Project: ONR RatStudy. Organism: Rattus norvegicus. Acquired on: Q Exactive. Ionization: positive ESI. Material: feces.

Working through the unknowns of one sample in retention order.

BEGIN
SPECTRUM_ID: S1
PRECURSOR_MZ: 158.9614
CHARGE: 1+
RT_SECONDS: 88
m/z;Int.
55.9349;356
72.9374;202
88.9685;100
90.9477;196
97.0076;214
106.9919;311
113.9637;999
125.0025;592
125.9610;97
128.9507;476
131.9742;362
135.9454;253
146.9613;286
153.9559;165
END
Likely inorganic or metal-containing ion. (p = 0.80)

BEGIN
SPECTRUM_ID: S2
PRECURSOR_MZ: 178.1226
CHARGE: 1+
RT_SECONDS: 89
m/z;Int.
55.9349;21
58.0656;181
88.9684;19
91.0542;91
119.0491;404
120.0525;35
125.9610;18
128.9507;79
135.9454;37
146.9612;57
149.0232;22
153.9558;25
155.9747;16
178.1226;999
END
Tentatively trimethyl(phenacyl)azanium, C[N+](C)(C)CC(=O)c1ccccc1 or a related isomer (C11H16NO, [M]+). (p = 0.51).
Structure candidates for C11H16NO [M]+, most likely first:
trimethyl(phenacyl)azanium, C[N+](C)(C)CC(=O)c1ccccc1, p=0.37
other, p=0.63
Fragment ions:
58.0656: C3H8N+
91.0542: C7H7+ (loss of C4H9NO)
119.0491: C8H7O+ (loss of C3H9N)
178.1226: C11H16NO+ precursor

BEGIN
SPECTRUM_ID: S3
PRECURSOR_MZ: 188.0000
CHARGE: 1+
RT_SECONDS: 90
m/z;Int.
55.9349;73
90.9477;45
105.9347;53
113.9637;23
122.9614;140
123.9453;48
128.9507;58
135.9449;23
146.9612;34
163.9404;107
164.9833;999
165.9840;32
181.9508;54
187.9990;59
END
Likely inorganic or metal-containing ion. (p = 0.80)

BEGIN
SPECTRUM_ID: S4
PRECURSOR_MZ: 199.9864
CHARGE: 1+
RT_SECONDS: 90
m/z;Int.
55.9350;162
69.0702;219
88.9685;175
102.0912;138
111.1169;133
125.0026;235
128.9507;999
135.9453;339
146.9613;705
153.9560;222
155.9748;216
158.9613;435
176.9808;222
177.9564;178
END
Likely inorganic or metal-containing ion. (p = 0.80)

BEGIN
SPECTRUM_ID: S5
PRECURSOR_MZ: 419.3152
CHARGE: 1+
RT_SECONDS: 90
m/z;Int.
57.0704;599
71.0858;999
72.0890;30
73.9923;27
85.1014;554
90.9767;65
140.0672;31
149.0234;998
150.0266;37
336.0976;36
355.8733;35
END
Ion C26H43O4+, likely [M+H]+ of C26H42O4; structure open. Class: Benzene and substituted derivatives. (p = 0.98).
Structure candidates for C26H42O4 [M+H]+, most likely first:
Diisononyl phthalate, CC(C)CCCCCCOC(=O)c1ccccc1C(=O)OCCCCCCC(C)C, p=0.30
Bis(3,5,5-trimethylhexyl) phthalate, CC(CCOC(=O)c1ccccc1C(=O)OCCC(C)CC(C)(C)C)CC(C)(C)C, p=0.05
bis(2,4-dimethylheptyl) benzene-1,2-dicarboxylate, CCCC(C)CC(C)COC(=O)c1ccccc1C(=O)OCC(C)CC(C)CCC, p=0.03
other, p=0.62
Fragment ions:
57.0704: C4H9+
71.0858: C5H11+
85.1014: C6H13+
149.0234: C8H5O3+

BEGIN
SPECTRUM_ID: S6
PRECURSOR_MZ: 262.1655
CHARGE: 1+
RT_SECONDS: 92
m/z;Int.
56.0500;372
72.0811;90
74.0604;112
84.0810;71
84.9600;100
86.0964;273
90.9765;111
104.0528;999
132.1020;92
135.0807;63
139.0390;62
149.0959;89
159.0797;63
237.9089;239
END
Tentative composition C12H24NO5+. A better scan would help confirm this. Much of the strong signal is not assigned to this ion.

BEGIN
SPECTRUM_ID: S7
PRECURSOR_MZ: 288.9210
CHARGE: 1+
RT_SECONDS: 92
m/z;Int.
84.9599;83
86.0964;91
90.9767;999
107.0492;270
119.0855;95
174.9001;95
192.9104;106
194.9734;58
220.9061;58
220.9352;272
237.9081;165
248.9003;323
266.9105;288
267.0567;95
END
Likely inorganic or metal-containing ion. A better scan would help confirm this. (p = 0.78)

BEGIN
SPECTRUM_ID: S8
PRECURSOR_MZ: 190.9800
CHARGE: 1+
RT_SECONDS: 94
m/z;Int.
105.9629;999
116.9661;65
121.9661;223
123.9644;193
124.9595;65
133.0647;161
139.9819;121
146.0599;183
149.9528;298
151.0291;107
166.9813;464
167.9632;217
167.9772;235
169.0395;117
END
Likely inorganic or metal-containing ion. (p = 0.80)

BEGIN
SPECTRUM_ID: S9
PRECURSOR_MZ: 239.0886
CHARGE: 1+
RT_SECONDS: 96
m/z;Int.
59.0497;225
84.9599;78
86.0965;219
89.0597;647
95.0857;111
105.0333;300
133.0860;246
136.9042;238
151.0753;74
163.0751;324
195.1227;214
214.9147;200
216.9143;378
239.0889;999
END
Small ions: 95.0857 C7H11+, 89.0597 C4H9O2+, 86.0965 C5H12N+, 59.0497 C3H7O+. Often a marker: 89.0597 (polyethylene glycol unit), 86.0965 (leucine or isoleucine immonium); isomers are possible.

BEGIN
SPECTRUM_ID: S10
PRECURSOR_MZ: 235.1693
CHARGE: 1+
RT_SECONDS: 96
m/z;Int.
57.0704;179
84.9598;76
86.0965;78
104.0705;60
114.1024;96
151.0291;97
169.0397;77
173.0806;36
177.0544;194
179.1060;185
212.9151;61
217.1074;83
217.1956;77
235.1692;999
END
Losses from the precursor: C4H8 to 179.1060. Small ions: 86.0965 C5H12N+, 57.0704 C4H9+. Often a marker: 86.0965 (leucine or isoleucine immonium); isomers are possible.

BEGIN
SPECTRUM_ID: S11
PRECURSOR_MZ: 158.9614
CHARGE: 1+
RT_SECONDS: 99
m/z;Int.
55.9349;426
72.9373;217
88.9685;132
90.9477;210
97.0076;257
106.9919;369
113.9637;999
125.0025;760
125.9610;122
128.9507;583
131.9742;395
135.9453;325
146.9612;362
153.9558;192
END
Likely inorganic or metal-containing ion. (p = 0.80)

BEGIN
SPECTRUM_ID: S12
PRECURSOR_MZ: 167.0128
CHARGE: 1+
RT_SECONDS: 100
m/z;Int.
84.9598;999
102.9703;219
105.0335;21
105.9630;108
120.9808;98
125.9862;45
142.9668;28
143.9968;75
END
Likely inorganic or metal-containing ion. (p = 0.80)

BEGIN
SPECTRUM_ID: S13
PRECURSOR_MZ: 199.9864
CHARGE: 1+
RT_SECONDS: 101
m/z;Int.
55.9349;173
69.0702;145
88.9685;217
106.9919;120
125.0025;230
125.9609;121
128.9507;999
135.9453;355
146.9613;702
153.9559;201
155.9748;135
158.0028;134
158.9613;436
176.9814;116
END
Likely inorganic or metal-containing ion. (p = 0.80)

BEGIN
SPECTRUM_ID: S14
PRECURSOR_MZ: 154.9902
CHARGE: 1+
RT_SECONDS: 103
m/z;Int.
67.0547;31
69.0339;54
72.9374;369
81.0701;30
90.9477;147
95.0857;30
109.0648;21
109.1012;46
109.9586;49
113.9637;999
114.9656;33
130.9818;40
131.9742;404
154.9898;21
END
Likely inorganic or metal-containing ion. (p = 0.80)

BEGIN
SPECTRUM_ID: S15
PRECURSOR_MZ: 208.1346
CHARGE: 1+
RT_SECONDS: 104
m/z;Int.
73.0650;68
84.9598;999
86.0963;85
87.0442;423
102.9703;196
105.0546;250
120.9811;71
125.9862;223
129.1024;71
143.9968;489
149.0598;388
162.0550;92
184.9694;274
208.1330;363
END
Tentative composition C12H18NO2+. Much of the strong signal is not assigned to this ion.
